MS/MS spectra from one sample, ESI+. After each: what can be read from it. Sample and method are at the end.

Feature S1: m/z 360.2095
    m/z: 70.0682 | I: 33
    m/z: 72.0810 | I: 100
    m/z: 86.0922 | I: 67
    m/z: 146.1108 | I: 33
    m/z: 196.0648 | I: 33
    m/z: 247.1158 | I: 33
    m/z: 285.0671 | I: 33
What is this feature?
Tentative composition C16H30N3O6+. This spectrum alone may not be enough to confirm it. Retention time: 3.6 min.

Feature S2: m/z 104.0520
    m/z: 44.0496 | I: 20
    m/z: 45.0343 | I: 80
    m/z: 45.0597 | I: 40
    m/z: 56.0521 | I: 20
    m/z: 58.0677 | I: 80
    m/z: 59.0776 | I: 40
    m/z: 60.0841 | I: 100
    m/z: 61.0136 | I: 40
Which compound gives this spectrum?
Low-mass fragments fit 44.0496 C2H6N+. The spectrum may be mixed. Retention time: 3.6 min.

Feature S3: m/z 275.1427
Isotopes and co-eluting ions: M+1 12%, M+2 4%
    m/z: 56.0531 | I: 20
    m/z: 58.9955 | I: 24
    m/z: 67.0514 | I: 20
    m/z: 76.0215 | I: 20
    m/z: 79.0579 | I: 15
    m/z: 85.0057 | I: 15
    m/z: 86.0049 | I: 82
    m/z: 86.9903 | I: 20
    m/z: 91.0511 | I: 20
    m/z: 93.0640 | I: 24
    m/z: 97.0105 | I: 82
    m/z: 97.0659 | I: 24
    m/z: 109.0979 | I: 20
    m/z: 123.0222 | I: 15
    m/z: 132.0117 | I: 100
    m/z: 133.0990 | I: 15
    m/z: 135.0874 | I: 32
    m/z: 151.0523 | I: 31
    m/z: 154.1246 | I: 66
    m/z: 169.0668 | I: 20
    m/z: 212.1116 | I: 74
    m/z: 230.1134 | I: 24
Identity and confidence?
Ion C12H23N2O3S+, likely [M+H]+ of C12H22N2O3S; structure open. Likely class: Carboxylic acids and derivatives. This scan alone may not settle the call. (p = 0.76). Retention time: 3.6 min.
Chance of each structure for C12H22N2O3S [M+H]+: NC(=O)CCCCCCCC1NC(C(=O)O)CS1 (in silico), p=0.11; none of these, p=0.89
Annotated peaks: 58.9955: C2H3S+; 76.0215: C2H6NS+; 86.0049: C3H4NS+; 86.9903: C3H3OS+; 91.0511: C2H7N2O2+; 97.0105: C5H5S+; 97.0659: C6H9O+; 132.0117: C4H6NO2S+; 151.0523: C4H11N2O2S+; 169.0668: C9H13OS+; 212.1116: C11H18NOS+ (CH5NO2 lost)

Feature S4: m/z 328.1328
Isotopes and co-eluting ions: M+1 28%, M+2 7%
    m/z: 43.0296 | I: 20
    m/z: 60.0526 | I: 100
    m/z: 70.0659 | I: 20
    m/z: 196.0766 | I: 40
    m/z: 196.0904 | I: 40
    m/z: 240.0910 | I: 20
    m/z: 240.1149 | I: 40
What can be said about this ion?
Neutral losses: C5H8O4 to 196.0904. Low-mass fragments fit 70.0659 C4H8N+. Possible markers: 70.0659 (proline immonium). Retention time: 3.6 min.

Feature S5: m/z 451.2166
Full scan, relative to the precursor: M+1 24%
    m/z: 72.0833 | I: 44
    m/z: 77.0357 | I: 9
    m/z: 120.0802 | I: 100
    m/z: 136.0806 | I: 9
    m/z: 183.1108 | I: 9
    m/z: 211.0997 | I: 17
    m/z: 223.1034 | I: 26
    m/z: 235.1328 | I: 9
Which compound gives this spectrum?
Tentative composition C21H31N4O7+. (p = 0.59). Retention time: 3.6 min.
Annotated peaks: 120.0802: C8H10N+; 183.1108: C9H15N2O2+; 223.1034: C6H15N4O5+; 235.1328: C14H19O3+

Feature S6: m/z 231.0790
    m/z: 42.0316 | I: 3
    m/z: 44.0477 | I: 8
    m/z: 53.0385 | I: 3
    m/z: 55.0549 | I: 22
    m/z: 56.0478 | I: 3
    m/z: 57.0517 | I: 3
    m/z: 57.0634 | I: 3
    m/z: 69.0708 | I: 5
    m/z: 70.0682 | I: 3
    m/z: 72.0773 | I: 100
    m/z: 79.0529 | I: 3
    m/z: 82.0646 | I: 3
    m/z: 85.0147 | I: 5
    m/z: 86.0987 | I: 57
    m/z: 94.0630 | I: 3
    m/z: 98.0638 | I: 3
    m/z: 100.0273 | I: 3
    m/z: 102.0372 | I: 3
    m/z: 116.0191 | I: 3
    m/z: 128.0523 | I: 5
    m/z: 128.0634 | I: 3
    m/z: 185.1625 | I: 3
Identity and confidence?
Tentative composition C9H15N2O3S+. Another ion of the same compound would help confirm this. Some main peaks are unassigned, so the spectrum may be mixed. The spectrum may be mixed. Retention time: 3.7 min.

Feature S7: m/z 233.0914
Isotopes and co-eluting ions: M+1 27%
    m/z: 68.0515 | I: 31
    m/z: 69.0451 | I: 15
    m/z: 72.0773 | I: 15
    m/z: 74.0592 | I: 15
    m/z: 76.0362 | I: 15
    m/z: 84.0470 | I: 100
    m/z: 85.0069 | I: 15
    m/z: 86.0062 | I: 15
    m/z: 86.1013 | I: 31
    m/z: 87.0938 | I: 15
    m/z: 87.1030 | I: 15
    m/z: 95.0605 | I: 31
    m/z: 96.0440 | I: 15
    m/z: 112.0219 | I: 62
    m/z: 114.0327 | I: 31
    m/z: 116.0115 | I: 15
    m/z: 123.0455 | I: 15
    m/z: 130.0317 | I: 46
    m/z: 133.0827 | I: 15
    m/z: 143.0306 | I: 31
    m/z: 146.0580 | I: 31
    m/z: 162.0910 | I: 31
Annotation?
Ion formula C12H13N2O3+; adduct and structure open. Another ion of the same compound would help confirm this. Some main peaks are unassigned, so the spectrum may be mixed. Retention time: 3.7 min.

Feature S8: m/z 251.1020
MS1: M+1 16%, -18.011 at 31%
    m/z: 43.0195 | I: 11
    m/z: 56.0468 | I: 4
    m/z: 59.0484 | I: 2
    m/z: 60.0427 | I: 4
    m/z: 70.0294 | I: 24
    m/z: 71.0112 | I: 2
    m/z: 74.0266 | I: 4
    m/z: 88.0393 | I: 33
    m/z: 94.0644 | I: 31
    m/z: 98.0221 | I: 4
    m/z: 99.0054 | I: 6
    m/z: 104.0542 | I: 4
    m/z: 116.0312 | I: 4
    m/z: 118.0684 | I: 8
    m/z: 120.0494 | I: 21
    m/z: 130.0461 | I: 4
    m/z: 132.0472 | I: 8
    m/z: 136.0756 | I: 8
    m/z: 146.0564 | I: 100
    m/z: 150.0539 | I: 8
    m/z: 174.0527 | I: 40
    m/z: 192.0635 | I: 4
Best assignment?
Likely 2-acetamido-4-(2-aminophenyl)-4-oxobutanoic acid, CC(=O)NC(CC(=O)c1ccccc1N)C(=O)O (C12H14N2O4, [M+H]+). Likely class: Organooxygen compounds. (p = 0.84). Retention time: 3.7 min.
Chance of each structure for C12H14N2O4 [M+H]+: 2-acetamido-4-(2-aminophenyl)-4-oxobutanoic acid, CC(=O)NC(CC(=O)c1ccccc1N)C(=O)O, p=0.84; none of these, p=0.16
Annotated peaks: 70.0294: C3H4NO+; 88.0393: C3H6NO2+; 94.0644: C6H8N+ from *c1ccccc1N; 98.0221: C4H4NO2+; 136.0756: C8H10NO+ from *CC(=O)c1ccccc1N; 150.0539: C8H8NO2+; 192.0635: C10H10NO3+ from *C(CC(=O)c1ccccc1N)C(=O)O

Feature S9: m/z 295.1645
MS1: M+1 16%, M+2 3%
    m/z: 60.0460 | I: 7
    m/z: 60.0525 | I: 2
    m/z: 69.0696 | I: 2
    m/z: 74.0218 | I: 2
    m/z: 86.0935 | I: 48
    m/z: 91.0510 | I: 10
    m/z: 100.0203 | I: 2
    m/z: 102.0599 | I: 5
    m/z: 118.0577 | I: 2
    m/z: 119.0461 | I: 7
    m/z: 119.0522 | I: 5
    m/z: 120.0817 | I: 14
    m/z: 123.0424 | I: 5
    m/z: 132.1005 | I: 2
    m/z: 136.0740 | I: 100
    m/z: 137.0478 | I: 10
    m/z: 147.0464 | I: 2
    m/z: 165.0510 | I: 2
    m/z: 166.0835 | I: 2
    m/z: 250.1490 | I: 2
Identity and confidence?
Likely Ile-Tyr, CCC(C)C(N)C(=O)NC(Cc1ccc(O)cc1)C(=O)O or a close isomer (C15H22N2O4, [M+H]+). Likely class: Carboxylic acids and derivatives. (p = 0.73). Retention time: 3.7 min.
Chance of each structure for C15H22N2O4 [M+H]+: H-Leu-Tyr-OH, CC(C)CC(N)C(=O)NC(Cc1ccc(O)cc1)C(=O)O, p=0.30; Ile-Tyr, CCC(C)C(N)C(=O)NC(Cc1ccc(O)cc1)C(=O)O, p=0.06; H-Tyr-Leu-OH, CC(C)CC(NC(=O)C(N)Cc1ccc(O)cc1)C(=O)O, p=0.06; none of these, p=0.58
Annotated peaks: 91.0510: C2H7N2O2+; 119.0461: C3H7N2O3+; 120.0817: C8H10N+; 123.0424: C7H7O2+; 136.0740: C8H10NO+

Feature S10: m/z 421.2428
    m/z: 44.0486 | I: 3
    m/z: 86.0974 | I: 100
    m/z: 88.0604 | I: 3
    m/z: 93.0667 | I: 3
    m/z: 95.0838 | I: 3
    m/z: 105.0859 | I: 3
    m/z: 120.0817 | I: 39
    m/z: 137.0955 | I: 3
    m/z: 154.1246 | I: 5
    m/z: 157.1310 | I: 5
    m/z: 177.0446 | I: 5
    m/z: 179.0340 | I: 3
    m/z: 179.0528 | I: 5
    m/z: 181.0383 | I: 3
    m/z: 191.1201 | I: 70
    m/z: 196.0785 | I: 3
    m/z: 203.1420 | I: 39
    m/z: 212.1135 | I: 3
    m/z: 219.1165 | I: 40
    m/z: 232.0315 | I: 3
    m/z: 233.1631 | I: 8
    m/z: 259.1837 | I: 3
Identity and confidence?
Tentative composition C21H33N4O5+. This scan alone may not settle the call. (p = 0.73). Retention time: 3.7 min.
Annotated peaks: 86.0974: C5H12N+; 120.0817: C8H10N+; 203.1420: C14H19O+; 219.1165: C17H15+; 233.1631: C14H21N2O+

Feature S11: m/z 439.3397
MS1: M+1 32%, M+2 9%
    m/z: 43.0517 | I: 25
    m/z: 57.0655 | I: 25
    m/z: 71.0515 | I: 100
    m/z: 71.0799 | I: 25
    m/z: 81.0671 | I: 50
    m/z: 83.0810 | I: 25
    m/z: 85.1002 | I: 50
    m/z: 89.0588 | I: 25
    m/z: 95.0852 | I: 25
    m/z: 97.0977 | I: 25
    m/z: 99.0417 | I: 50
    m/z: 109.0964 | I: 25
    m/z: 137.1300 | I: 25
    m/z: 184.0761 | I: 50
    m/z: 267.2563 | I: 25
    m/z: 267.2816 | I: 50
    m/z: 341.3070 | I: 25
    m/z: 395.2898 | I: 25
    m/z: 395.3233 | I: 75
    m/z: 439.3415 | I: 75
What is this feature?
Low-mass fragments fit 95.0852 C7H11+, 89.0588 C4H9O2+, 85.1002 C6H13+. Possible markers: 89.0588 (polyethylene glycol unit). Retention time: 3.7 min.

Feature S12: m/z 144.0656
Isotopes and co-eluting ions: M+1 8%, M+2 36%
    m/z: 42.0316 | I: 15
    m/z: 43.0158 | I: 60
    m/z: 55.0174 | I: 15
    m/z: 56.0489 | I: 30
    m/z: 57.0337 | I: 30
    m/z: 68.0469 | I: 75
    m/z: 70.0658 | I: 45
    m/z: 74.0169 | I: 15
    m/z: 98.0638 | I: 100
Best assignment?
Tentative composition C6H10NO3+. May be an in-source fragment. Retention time: 3.7 min.

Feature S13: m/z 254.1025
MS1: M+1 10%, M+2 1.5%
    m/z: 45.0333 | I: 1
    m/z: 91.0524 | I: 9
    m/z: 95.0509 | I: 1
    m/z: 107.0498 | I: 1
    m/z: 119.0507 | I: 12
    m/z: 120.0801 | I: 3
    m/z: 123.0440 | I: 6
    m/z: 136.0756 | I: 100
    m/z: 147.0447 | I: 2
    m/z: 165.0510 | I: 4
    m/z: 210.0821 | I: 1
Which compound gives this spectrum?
Tentatively N-Lactoyl-tyrosine (N-Lac-Tyr), CC(O)C(=O)NC(Cc1ccc(O)cc1)C(=O)O (C12H15NO5, [M+H]+). Likely class: Carboxylic acids and derivatives. (p = 0.67). Retention time: 3.7 min.
Chance of each structure for C12H15NO5 [M+H]+: N-Lactoyl-tyrosine (N-Lac-Tyr), CC(O)C(=O)NC(Cc1ccc(O)cc1)C(=O)O, p=0.67; none of these, p=0.33
Annotated peaks: 123.0440: C7H7O2+; 136.0756: C8H10NO+

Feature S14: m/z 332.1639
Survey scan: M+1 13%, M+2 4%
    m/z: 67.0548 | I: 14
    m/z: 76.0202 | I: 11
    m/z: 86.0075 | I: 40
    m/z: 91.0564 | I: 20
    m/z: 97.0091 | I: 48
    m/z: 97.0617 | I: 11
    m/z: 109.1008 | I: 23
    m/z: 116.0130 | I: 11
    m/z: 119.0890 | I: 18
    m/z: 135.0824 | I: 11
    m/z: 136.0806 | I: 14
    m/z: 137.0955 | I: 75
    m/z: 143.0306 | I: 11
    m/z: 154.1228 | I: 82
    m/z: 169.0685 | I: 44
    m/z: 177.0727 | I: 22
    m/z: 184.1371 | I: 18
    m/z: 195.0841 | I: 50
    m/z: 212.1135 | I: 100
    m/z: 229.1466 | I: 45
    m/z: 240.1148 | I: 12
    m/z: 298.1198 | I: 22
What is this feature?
Ranked ion formulas (unconfirmed): C14H26N3O4S+ 0.09. Low-mass fragments fit 109.1008 C8H13+, 67.0548 C5H7+. Retention time: 3.7 min.

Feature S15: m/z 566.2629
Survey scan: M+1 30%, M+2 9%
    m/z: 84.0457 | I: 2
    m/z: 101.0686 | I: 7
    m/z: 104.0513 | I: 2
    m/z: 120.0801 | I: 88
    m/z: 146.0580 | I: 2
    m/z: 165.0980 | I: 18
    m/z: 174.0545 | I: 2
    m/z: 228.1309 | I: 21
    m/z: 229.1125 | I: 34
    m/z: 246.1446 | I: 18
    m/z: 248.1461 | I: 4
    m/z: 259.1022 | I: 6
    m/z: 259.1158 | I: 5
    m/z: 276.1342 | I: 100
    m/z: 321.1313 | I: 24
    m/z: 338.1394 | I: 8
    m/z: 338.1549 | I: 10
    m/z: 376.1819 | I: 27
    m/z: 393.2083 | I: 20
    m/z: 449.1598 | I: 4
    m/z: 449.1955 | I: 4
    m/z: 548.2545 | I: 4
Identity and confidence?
No confident match or formula. Retention time: 3.7 min.

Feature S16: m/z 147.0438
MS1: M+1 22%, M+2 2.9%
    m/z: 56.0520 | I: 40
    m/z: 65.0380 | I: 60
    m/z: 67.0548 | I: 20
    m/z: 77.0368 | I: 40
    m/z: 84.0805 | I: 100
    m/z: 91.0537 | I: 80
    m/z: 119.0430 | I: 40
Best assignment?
Low-mass fragments fit 84.0805 C5H10N+, 67.0548 C5H7+. Possible markers: 84.0805 (lysine or pipecolate immonium). Retention time: 3.7 min.

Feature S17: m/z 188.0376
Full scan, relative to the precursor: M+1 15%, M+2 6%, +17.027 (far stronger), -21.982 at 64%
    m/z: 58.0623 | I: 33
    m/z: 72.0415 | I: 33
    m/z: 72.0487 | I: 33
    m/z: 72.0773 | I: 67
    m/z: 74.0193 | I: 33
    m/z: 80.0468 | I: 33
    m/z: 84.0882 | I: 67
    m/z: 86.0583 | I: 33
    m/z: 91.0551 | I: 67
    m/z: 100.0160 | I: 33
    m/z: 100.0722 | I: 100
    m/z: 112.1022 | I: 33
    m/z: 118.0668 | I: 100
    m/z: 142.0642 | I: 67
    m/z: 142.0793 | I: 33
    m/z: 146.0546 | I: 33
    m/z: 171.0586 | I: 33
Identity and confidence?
Ion formula C7H10NO3S+; adduct and structure open. Another ion of the same compound would help confirm this. Some main peaks are unassigned, so the spectrum may be mixed. Retention time: 3.7 min.

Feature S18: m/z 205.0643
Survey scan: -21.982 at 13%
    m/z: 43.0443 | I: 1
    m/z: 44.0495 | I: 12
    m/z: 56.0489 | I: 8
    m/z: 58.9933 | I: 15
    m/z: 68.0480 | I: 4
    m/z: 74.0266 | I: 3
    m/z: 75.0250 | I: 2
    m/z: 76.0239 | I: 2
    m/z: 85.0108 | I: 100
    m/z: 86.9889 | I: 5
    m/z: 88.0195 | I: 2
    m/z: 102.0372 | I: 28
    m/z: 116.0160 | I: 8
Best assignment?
Ion C7H13N2O3S+, likely [M+H]+ of C7H12N2O3S; structure open. Likely class: Carboxylic acids and derivatives. (p = 0.75). Retention time: 3.7 min.
Chance of each structure for C7H12N2O3S [M+H]+: 2-[(2-methyl-1,3-thiazolidine-4-carbonyl)amino]acetic acid, CC1NC(C(=O)NCC(=O)O)CS1, p=0.24; C=CSCC(N)C(=O)NCC(=O)O (in silico), p=0.04; none of these, p=0.72
Annotated peaks: 44.0495: C2H6N+; 56.0489: C3H6N+; 85.0108: C4H5S+; 86.9889: C3H3OS+; 102.0372: C4H8NS+; 116.0160: C4H6NOS+ (C3H7NO2 lost)

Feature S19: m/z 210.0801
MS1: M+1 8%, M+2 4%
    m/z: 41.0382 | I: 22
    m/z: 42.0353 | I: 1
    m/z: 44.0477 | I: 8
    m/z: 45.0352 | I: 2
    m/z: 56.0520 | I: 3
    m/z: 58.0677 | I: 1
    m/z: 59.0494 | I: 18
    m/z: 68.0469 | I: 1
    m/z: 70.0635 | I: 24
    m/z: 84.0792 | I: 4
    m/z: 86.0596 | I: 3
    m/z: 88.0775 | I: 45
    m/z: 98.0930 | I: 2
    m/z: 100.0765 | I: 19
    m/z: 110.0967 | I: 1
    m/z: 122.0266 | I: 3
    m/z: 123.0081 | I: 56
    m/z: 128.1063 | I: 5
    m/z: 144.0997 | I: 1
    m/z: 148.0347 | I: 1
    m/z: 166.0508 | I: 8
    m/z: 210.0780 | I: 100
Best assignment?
Ion formula C7H16NO4S+; adduct and structure open. Retention time: 3.7 min.

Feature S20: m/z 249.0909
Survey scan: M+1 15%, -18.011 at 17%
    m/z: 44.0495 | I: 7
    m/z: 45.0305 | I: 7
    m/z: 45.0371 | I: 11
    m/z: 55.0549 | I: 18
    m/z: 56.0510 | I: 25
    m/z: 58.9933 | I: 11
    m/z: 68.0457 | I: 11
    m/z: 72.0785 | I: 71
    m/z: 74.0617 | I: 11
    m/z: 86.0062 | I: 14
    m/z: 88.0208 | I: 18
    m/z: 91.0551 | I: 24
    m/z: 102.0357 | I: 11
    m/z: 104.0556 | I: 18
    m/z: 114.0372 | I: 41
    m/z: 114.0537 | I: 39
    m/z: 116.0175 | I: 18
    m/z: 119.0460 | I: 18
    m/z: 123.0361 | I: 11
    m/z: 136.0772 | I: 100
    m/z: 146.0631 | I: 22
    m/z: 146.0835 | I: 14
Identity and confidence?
Tentative composition C9H17N2O4S+. This scan alone may not settle the call. Retention time: 3.7 min.

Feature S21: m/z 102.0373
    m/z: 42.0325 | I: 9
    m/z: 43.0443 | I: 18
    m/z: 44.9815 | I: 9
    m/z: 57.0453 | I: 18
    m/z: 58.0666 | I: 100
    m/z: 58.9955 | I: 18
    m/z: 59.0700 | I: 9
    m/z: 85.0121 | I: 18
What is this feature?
Tentative composition C4H8NS+. May be an in-source fragment. The spectrum may be mixed. Retention time: 3.7 min.

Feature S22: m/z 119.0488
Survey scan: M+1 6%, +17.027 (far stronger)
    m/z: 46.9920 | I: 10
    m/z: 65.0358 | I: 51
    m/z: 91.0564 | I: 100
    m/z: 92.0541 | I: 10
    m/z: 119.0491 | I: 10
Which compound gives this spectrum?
Ion formula C8H7O+; adduct and structure open. May be an in-source fragment. Retention time: 3.7 min.

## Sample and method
Sample origin: Homo sapiens
Acquired on: ABI Sciex 6600 TripleTOF
Sample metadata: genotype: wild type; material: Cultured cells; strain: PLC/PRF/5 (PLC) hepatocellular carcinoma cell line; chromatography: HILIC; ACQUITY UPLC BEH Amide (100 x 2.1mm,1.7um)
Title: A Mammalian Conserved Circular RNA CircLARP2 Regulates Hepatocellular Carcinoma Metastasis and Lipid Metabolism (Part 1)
